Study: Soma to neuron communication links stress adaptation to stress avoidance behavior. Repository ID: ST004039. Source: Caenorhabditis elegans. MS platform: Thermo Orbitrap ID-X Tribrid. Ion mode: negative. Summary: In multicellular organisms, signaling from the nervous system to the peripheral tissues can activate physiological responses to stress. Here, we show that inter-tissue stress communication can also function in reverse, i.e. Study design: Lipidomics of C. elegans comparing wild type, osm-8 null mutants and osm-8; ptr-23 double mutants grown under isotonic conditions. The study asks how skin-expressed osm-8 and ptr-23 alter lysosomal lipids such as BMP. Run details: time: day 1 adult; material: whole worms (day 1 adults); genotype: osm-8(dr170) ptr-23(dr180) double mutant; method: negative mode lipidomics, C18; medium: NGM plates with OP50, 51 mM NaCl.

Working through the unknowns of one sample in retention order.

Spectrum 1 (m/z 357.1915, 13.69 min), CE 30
59.0140=100 <C2H3O2->
68.2505=37
75.8023=35
87.0088=79 <C3H3O3->
157.7264=33
Ion formula C18H29O7-; adduct and structure open. Estimated probability 0.97. The spectrum may be mixed.

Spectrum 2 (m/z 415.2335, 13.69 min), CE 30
59.0137=100 <C2H3O2->
87.0088=17 <C3H3O3->
99.0455=13 <C5H7O2->
100.1370=15
113.9469=17
344.9902=15
Ion formula probably C21H35O8-. Estimated probability 0.59. The spectrum may be mixed.

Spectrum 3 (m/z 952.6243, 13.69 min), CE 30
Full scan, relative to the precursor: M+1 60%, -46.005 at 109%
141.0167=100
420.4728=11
Ion formula probably C52H91NO12P-. Another ion of the same compound would help confirm this. Much of the strong signal is not assigned to this ion.
